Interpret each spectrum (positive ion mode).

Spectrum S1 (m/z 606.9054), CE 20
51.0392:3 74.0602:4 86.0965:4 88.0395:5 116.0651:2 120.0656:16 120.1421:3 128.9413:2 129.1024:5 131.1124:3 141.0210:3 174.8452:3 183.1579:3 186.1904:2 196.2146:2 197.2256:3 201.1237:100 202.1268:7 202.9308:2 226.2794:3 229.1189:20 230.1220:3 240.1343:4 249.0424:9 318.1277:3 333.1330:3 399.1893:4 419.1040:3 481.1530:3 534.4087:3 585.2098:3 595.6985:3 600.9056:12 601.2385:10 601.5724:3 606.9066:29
Fragments with one fitting formula: 120.0656 C4H10NO3+, 88.0395 C3H6NO2+. Formula: undetermined. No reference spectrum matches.

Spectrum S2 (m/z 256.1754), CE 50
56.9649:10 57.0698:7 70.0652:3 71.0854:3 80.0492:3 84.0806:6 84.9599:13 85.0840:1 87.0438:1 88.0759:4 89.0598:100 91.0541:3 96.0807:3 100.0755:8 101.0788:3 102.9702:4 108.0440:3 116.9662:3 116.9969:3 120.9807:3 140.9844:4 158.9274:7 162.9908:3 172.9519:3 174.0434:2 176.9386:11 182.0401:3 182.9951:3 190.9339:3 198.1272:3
[M+NH4]+ of C10H22O6; a weak lead is pentaethylene glycol, OCCOCCOCCOCCOCCO or something close to it. Confidence 0.62.
Structure candidates for C10H22O6 [M+NH4]+, most likely first: pentaethylene glycol, OCCOCCOCCOCCOCCO, p=30%; other, p=70%
Assigned peaks: 57.0698 = C4H9+; 89.0598 = C4H9O2+

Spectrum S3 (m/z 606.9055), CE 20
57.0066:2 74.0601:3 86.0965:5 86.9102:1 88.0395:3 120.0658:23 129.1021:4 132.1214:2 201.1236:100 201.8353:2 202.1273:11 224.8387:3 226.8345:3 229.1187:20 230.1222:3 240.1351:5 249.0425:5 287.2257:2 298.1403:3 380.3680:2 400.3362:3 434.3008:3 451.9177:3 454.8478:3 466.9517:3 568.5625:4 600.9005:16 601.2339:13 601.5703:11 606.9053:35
Fragments with one fitting formula: 120.0658 C4H10NO3+, 86.0965 C5H12N+. Formula: undetermined. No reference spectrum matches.

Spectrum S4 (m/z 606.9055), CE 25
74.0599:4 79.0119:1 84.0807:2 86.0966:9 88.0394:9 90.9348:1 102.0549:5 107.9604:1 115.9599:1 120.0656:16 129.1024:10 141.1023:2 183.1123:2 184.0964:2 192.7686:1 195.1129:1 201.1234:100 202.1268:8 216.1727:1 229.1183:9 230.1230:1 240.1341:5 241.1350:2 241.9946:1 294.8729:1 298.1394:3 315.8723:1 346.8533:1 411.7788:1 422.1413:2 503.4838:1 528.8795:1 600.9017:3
Fragments with one fitting formula: 129.1024 C6H13N2O+, 120.0656 C4H10NO3+, 102.0549 C4H8NO2+, 88.0394 C3H6NO2+, 86.0966 C5H12N+. Formula: undetermined. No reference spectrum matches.

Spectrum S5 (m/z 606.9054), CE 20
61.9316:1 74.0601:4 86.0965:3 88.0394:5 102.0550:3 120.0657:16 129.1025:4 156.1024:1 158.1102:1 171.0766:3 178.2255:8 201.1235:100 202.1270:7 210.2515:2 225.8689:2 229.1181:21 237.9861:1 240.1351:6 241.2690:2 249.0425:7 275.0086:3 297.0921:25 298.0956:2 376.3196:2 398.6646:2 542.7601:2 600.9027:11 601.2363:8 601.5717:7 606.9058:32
Fragments with one fitting formula: 120.0657 C4H10NO3+, 88.0394 C3H6NO2+. Formula: undetermined. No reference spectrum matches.

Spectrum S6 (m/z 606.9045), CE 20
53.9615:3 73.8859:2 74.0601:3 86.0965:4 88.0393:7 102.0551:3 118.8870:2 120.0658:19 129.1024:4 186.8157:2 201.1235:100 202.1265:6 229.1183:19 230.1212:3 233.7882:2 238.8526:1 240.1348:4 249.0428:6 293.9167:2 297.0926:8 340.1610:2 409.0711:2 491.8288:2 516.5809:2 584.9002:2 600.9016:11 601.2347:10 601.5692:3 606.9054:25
Fragments with one fitting formula: 120.0658 C4H10NO3+, 88.0393 C3H6NO2+. Formula: undetermined. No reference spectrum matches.

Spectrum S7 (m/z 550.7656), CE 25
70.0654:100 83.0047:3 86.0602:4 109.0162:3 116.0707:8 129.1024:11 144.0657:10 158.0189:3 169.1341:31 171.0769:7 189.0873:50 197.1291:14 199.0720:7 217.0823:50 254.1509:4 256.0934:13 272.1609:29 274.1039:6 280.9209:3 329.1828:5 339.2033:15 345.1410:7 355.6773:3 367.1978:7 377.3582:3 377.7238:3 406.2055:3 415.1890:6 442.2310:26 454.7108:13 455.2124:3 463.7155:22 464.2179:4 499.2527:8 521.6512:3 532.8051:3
Fragments with one fitting formula: 171.0769 C7H11N2O3+, 169.1341 C9H17N2O+, 144.0657 C6H10NO3+, 129.1024 C6H13N2O+, 116.0707 C5H10NO2+, 70.0654 C4H8N+. Formula: undetermined. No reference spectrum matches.

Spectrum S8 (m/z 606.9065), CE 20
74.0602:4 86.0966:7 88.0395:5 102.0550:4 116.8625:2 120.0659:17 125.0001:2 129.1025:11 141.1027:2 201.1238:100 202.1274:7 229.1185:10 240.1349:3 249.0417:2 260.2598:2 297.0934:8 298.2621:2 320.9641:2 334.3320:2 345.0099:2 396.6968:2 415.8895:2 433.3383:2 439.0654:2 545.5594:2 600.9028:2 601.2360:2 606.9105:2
Fragments with one fitting formula: 129.1025 C6H13N2O+, 120.0659 C4H10NO3+, 86.0966 C5H12N+. Formula: undetermined. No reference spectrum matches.

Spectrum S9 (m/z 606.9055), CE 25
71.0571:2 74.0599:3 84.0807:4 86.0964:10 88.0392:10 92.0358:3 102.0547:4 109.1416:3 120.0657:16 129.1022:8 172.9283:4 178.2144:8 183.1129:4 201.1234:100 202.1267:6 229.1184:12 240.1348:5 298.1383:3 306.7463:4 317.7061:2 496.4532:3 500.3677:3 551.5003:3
Fragments with one fitting formula: 129.1022 C6H13N2O+, 120.0657 C4H10NO3+, 88.0392 C3H6NO2+, 86.0964 C5H12N+. Formula: undetermined. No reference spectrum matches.

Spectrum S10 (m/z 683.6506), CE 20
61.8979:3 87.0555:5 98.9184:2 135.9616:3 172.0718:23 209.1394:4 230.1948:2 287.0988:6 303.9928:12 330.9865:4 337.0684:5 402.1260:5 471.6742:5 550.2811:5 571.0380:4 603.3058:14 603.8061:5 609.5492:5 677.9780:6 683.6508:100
Fragments with one fitting formula: 172.0718 C6H10N3O3+, 87.0555 C3H7N2O+. Formula: undetermined. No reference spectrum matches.

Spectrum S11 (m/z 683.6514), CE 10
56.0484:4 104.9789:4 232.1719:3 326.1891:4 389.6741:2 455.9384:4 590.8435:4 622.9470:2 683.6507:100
Likely inorganic or metal-containing ion. Confidence 0.65.

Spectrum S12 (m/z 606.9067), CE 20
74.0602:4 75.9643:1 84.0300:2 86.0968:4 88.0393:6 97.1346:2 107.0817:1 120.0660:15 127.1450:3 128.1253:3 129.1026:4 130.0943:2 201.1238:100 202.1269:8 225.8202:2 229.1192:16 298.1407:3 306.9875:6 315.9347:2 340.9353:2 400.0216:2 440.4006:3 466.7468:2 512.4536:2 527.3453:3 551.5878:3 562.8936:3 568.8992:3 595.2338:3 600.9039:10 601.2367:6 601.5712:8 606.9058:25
Fragments with one fitting formula: 120.0660 C4H10NO3+, 88.0393 C3H6NO2+. Formula: undetermined. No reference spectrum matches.

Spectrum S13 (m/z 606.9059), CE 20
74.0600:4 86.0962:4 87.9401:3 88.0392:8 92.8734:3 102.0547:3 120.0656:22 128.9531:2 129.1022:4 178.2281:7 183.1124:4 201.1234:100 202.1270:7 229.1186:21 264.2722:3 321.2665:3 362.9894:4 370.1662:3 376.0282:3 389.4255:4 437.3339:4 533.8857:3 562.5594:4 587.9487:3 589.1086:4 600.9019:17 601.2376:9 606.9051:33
Fragments with one fitting formula: 120.0656 C4H10NO3+, 88.0392 C3H6NO2+. Formula: undetermined. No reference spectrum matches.

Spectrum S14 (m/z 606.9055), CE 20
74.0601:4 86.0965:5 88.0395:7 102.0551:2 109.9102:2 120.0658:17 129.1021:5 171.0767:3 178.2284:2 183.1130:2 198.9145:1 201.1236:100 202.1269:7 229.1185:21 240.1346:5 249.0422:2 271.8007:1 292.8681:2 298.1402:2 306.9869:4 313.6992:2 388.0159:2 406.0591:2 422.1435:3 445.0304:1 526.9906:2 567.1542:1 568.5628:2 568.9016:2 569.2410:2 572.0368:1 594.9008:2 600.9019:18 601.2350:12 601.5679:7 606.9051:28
Fragments with one fitting formula: 120.0658 C4H10NO3+, 88.0395 C3H6NO2+. Formula: undetermined. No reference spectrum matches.

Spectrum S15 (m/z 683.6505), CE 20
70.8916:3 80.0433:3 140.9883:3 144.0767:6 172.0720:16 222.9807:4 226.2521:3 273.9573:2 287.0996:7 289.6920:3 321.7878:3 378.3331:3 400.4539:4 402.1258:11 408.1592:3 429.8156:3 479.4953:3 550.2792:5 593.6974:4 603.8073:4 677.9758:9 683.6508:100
Fragments with one fitting formula: 172.0720 C6H10N3O3+, 144.0767 C5H10N3O2+. Formula: undetermined. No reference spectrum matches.

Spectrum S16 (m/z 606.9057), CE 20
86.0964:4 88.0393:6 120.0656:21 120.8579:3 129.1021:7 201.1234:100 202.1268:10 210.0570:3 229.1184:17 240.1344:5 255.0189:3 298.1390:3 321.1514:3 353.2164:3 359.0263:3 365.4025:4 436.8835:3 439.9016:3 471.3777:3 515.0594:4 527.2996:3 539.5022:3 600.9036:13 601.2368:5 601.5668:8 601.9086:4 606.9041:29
Fragments with one fitting formula: 129.1021 C6H13N2O+, 120.0656 C4H10NO3+, 88.0393 C3H6NO2+. Formula: undetermined. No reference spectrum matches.

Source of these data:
Organism listed for the study: Homo sapiens
Dataset: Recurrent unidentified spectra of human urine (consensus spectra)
